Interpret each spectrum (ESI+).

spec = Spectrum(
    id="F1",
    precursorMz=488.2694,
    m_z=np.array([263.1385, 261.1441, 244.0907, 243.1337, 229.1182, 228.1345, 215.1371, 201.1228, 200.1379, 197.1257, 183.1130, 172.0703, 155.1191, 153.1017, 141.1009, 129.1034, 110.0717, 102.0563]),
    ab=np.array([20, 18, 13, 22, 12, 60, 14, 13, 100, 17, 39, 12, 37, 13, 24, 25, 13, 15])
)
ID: Best ion formula, uncertain: C21H38N5O8+. A better scan would help confirm this. RT = 3.1 min.
Peak formulas, by exact mass: 110.0717: C5H8N3+; 141.1009: C7H13N2O+; 153.1017: C8H13N2O+; 172.0703: C6H10N3O3+; 183.1130: C9H15N2O2+; 197.1257: C8H15N5O+•; 200.1379: C9H18N3O2+; 201.1228: C9H17N2O3+; 228.1345: C10H18N3O3+; 229.1182: C10H17N2O4+; 243.1337: C11H19N2O4+; 244.0907: C9H14N3O5+; 261.1441: C11H21N2O5+; 263.1385: C14H19N2O3+

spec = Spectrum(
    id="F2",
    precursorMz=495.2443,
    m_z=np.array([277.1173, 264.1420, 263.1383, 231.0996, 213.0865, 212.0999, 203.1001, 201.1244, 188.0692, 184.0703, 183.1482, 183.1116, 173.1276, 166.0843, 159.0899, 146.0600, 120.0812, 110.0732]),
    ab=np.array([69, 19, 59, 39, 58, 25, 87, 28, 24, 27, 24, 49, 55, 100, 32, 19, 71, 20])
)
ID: Best ion formula, uncertain: C23H35N4O8+. RT = 3.1 min.
Peak formulas, by exact mass: 120.0812: C8H10N+; 146.0600: C9H8NO+; 166.0843: C7H10N4O+•; 173.1276: C8H17N2O2+; 183.1116: C9H15N2O2+; 183.1482: C10H19N2O+; 184.0703: C7H10N3O3+; 188.0692: C11H10NO2+; 201.1244: C12H15N3+•; 213.0865: C9H13N2O4+; 263.1383: C14H19N2O3+; 277.1173: C14H17N2O4+

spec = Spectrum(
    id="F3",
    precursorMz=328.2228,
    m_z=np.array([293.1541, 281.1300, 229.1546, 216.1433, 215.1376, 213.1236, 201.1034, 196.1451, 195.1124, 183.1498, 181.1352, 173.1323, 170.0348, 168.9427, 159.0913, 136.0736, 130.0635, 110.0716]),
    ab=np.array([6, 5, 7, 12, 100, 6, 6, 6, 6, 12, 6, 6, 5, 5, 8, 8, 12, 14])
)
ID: [M+H]+ of C16H29N3O4; a weak lead is Ile-Pro-Val, CCC(C)C(N)C(=O)N1CCCC1C(=O)NC(C(=O)O)C(C)C or something close to it. RT = 2.9 min.
Peak formulas, by exact mass: 110.0716: C5H8N3+; 159.0913: C10H11N2+; 173.1323: C13H17+; 183.1498: C10H19N2O+; 195.1124: C10H15N2O2+; 213.1236: C10H17N2O3+; 215.1376: C10H19N2O3+; 229.1546: C11H21N2O3+ (loss of C5H9NO)
Possible structures for C16H29N3O4 [M+H]+ (probability): Ile-Pro-Val, CCC(C)C(N)C(=O)N1CCCC1C(=O)NC(C(=O)O)C(C)C 0.30; Diprotin B, CC(C)CC(NC(=O)C1CCCN1C(=O)C(N)C(C)C)C(=O)O 0.04; Leu-Pro-Val, CC(C)CC(N)C(=O)N1CCCC1C(=O)NC(C(=O)O)C(C)C 0.04; other 0.62

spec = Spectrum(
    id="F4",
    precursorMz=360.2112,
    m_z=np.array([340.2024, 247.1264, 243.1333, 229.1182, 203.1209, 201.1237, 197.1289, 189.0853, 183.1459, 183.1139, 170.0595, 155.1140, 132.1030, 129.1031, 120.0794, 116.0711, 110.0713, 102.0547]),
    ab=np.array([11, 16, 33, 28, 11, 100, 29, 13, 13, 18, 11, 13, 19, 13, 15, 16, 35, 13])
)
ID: Best ion formula, uncertain: C16H30N3O6+. A better scan would help confirm this. RT = 2.9 min.
Peak formulas, by exact mass: 102.0547: C4H8NO2+; 110.0713: C5H8N3+; 116.0711: C5H10NO2+; 120.0794: C8H10N+; 170.0595: C11H8NO+; 189.0853: C7H13N2O4+; 197.1289: C10H17N2O2+; 201.1237: C9H17N2O3+; 229.1182: C10H17N2O4+; 243.1333: C11H19N2O4+; 247.1264: C10H19N2O5+
Possible structures for C16H29N3O6 [M+H]+ (probability): Val-Glu-Ile, CCC(C)C(NC(=O)C(CCC(=O)O)NC(=O)C(N)C(C)C)C(=O)O 0.05; Val-Glu-Leu, CC(C)CC(NC(=O)C(CCC(=O)O)NC(=O)C(N)C(C)C)C(=O)O 0.05; Leu-Glu-Val, CC(C)CC(N)C(=O)NC(CCC(=O)O)C(=O)NC(C(=O)O)C(C)C 0.05; CCCC(N)C(=O)NC(CCC(=O)O)C(=O)NC(C(=O)O)C(C)CC (in silico) 0.04; other 0.81

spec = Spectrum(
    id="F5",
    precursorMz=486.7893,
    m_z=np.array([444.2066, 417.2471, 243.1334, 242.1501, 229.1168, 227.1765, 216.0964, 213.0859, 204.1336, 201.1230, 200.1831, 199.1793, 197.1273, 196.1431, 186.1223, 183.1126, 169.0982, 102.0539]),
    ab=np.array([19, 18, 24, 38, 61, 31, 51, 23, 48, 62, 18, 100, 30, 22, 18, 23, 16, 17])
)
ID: Low-mass fragments fit 102.0539 C4H8NO2+. RT = 3.2 min

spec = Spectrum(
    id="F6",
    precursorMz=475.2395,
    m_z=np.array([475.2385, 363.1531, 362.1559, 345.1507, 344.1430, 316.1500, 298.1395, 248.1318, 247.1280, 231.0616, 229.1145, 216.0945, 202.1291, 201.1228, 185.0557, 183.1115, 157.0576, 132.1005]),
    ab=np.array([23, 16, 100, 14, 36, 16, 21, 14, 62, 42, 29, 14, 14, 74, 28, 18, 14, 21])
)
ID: Best ion formula, uncertain: C20H35N4O9+. RT = 2.9 min.
Peak formulas, by exact mass: 183.1115: C9H15N2O2+; 185.0557: C7H9N2O4+; 201.1228: C9H17N2O3+; 229.1145: C5H17N4O6+; 231.0616: C8H11N2O6+; 247.1280: C10H19N2O5+; 298.1395: C13H20N3O5+; 316.1500: C13H22N3O6+; 344.1430: C14H22N3O7+; 345.1507: C14H23N3O7+•; 362.1559: C14H24N3O8+; 363.1531: C18H23N2O6+; 475.2385: C20H35N4O9+ (precursor)

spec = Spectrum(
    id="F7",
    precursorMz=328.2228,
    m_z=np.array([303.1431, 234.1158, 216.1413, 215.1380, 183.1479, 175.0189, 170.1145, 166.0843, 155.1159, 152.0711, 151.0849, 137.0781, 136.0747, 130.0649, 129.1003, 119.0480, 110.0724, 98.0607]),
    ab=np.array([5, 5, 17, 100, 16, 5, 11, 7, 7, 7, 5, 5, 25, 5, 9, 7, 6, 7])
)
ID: C16H30N3O4+; most likely C16H29N3O4 as [M+H]+. No structure assigned. A better scan would help confirm this. RT = 3.0 min.
Peak formulas, by exact mass: 98.0607: C5H8NO+; 119.0480: C8H7O+; 130.0649: C9H8N+; 136.0747: C8H10NO+; 152.0711: C8H10NO2+; 183.1479: C10H19N2O+; 215.1380: C10H19N2O3+
Possible structures for C16H29N3O4 [M+H]+ (probability): Ile-Pro-Val, CCC(C)C(N)C(=O)N1CCCC1C(=O)NC(C(=O)O)C(C)C 0.35; Leu-Pro-Val, CC(C)CC(N)C(=O)N1CCCC1C(=O)NC(C(=O)O)C(C)C 0.04; other 0.61

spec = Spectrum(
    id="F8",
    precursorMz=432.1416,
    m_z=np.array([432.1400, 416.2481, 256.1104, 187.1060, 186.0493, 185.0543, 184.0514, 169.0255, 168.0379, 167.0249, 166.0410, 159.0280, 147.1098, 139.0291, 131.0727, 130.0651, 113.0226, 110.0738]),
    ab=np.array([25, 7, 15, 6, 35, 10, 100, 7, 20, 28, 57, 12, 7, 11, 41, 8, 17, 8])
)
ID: C19H27ClNO8+; most likely C19H26ClNO8 as [M+H]+. No structure assigned. Class: Organooxygen compounds. RT = 3.1 min.
Peak formulas, by exact mass: 113.0226: C5H5O3+; 130.0651: C9H8N+; 131.0727: C9H9N+•; 159.0280: C6H7O5+; 166.0410: C9H9ClN+; 167.0249: C9H8ClO+; 169.0255: C5H10ClO4+; 184.0514: C9H11ClNO+; 256.1104: C13H19ClNO2+; 432.1400: C19H27ClNO8+ (precursor)
Possible structures for C19H26ClNO8 [M+H]+ (probability): CC(NC(C)(C)COC1OC(C(=O)O)C(O)C(O)C1O)C(=O)c1cccc(Cl)c1 (in silico) 0.16; CC1NC(C)(C)COC1(OC1OC(C(=O)O)C(O)C(O)C1O)c1cccc(Cl)c1 0.16; other 0.68

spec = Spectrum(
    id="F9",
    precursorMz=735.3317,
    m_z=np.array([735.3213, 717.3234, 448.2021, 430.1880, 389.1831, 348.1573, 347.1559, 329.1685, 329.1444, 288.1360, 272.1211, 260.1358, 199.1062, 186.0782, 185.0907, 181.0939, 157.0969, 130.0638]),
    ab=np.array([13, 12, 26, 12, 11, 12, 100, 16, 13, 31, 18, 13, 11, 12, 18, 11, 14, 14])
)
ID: Candidate ion formulas, none certain: C36H51N2O14+, score 0.18. RT = 3.0 min

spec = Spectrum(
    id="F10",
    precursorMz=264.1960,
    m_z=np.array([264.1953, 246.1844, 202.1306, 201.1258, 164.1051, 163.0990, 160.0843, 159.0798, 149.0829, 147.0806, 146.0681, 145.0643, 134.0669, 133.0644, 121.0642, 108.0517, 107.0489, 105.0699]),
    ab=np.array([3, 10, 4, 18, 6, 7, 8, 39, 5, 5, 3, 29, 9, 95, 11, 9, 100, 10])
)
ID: [M+H]+ of C16H25NO2, probably Desvenlafaxine, CN(C)CC(c1ccc(O)cc1)C1(O)CCCCC1. RT = 3.2 min.
Peak formulas, by exact mass: 105.0699: C8H9+; 107.0489: C7H7O+; 121.0642: C8H9O+; 133.0644: C9H9O+; 145.0643: C10H9O+; 147.0806: C10H11O+; 201.1258: C14H17O+ (loss of C2H9NO); 246.1844: C16H24NO+ (loss of H2O); 264.1953: C16H26NO2+ (precursor)
Possible structures for C16H25NO2 [M+H]+ (probability): Desvenlafaxine, CN(C)CC(c1ccc(O)cc1)C1(O)CCCCC1 0.85; other 0.15

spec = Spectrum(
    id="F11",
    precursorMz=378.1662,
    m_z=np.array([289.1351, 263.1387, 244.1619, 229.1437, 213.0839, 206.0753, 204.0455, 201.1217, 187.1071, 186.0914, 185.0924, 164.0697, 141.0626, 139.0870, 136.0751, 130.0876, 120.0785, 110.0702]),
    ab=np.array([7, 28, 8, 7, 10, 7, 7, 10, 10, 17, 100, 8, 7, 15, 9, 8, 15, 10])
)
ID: C18H24N3O6+; most likely C18H23N3O6 as [M+H]+. No structure assigned. A better scan would help confirm this. RT = 3.0 min.
Peak formulas, by exact mass: 110.0702: C5H8N3+; 136.0751: C8H10NO+; 139.0870: C7H11N2O+; 164.0697: C9H10NO2+; 185.0924: C8H13N2O3+; 186.0914: C12H12NO+; 187.1071: C8H15N2O3+; 201.1217: C9H17N2O3+; 206.0753: C6H12N3O5+; 229.1437: C12H21O4+; 263.1387: C14H19N2O3+
Possible structures for C18H23N3O6 [M+H]+ (probability): Asp-Phe-Pro, NC(CC(=O)O)C(=O)NC(Cc1ccccc1)C(=O)N1CCCC1C(=O)O 0.15; Phe-Asp-Pro, NC(Cc1ccccc1)C(=O)NC(CC(=O)O)C(=O)N1CCCC1C(=O)O 0.05; Asp-Pro-Phe, NC(CC(=O)O)C(=O)N1CCCC1C(=O)NC(Cc1ccccc1)C(=O)O 0.03; other 0.77

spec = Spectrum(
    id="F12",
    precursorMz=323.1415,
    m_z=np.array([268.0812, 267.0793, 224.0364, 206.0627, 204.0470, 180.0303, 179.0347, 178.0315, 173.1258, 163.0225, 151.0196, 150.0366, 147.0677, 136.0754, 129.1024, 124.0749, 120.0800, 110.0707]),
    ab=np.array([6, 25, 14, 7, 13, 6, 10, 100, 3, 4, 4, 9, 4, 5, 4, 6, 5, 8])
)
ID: C16H23N2O3S+; most likely C16H22N2O3S as [M+H]+. No structure assigned. RT = 3.2 min.
Peak formulas, by exact mass: 120.0800: C8H10N+; 124.0749: C7H10NO+; 129.1024: C6H13N2O+; 136.0754: C8H10NO+; 150.0366: C8H8NS+; 178.0315: C9H8NOS+; 204.0470: C11H10NOS+; 206.0627: C11H12NOS+; 224.0364: C10H10NO3S+ (loss of C6H13N); 267.0793: C12H15N2O3S+ (loss of C4H8)

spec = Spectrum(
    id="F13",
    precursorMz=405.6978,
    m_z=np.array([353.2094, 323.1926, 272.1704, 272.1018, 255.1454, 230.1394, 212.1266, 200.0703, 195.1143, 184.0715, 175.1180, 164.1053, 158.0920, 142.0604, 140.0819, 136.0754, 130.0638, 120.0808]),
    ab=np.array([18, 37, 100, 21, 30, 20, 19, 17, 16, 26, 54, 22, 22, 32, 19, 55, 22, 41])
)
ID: Low-mass fragments fit 120.0808 C8H10N+. RT = 3.0 min

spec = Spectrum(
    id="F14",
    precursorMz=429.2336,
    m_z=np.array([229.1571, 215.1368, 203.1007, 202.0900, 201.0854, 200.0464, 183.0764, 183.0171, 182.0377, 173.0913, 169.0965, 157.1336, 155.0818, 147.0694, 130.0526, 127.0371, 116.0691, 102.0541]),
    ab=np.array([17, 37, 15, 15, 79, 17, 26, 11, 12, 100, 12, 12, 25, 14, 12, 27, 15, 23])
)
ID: Low-mass fragments fit 173.0913 C7H13N2O3+, 157.1336 C8H17N2O+, 116.0691 C5H10NO2+, 102.0541 C4H8NO2+. RT = 2.9 min

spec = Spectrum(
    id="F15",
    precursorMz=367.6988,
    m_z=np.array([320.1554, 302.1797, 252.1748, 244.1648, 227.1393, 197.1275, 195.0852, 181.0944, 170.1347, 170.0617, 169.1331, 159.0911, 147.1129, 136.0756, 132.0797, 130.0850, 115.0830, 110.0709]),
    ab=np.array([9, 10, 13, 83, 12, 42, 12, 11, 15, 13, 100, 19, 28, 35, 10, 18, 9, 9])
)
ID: Low-mass fragments fit 159.0911 C10H11N2+, 132.0797 C9H10N+. RT = 3.0 min

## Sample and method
Listed for the study as a whole: Homo sapiens, Rattus norvegicus
Mass spectrometer: maXis
Preparation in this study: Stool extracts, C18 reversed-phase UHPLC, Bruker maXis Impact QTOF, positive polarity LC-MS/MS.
Material: stool
Method: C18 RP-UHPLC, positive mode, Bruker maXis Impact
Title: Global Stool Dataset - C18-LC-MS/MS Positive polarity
